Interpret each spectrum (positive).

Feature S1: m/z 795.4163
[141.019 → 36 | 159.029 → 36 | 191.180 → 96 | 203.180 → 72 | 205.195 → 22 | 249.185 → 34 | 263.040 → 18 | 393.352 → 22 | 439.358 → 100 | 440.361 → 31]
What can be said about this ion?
Ion C41H63O15+, likely [M+H]+ of C41H62O15; structure open. Confidence 0.90. Retention 5.4 min.
Assigned peaks: 141.019 C6H5O4+; 159.029 C6H7O5+; 191.180 C14H23+; 203.180 C15H23+; 205.195 C15H25+; 249.185 C16H25O2+; 263.040 C9H11O9+; 393.352 C29H45+; 439.358 C30H47O2+
Candidates for C41H62O15 [M+H]+, with the chance of each: Betavulgaroside IV, CC1(C)CCC2(C(=O)O)CCC3(C)C(=CCC4C5(C)CCC(OC6OC(C(=O)O)C(O)C(OC(OCC(=O)O)C(O)C(=O)O)C6O)C(C)(C)C5CCC43C)C2C1, p=53%; something else, p=47%

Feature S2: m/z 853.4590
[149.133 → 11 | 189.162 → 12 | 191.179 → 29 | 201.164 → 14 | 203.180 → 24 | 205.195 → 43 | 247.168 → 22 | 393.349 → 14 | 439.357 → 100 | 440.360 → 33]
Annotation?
Ion formula probably C44H69O16+. Confidence 0.78. Retention 5.4 min.
Assigned peaks: 149.133 C11H17+; 191.179 C14H23+; 201.164 C15H21+; 203.180 C15H23+; 205.195 C15H25+; 439.357 C30H47O2+

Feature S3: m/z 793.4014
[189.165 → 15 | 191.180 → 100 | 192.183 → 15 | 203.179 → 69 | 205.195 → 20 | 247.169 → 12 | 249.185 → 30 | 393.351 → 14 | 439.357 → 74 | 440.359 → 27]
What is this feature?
Ion formula probably C41H61O15+. Confidence 0.57. Retention 5.4 min.
Assigned peaks: 191.180 C14H23+; 203.179 C15H23+; 205.195 C15H25+; 247.169 C16H23O2+; 249.185 C16H25O2+; 393.351 C29H45+; 439.357 C30H47O2+
Candidates for C41H60O15 [M+H]+, with the chance of each: Betavulgaroside II, CC1(C)CCC2(C(=O)O)CCC3(C)C(=CCC4C5(C)CCC(OC6OC(C(=O)O)C7OC(O)(C(=O)O)C(OCC(=O)O)OC7C6O)C(C)(C)C5CCC43C)C2C1, p=41%; something else, p=59%

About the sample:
Source given for the study: Acinonyx jubatus
Mass spectrometer: maXis
Method: C18 positive ESI maXis
Material: Solka-floc / Beet Pulp 50:50 ratio
Title: SEED - Cheetah diet / liver necrosis study -- data with LC RT shift
Tags: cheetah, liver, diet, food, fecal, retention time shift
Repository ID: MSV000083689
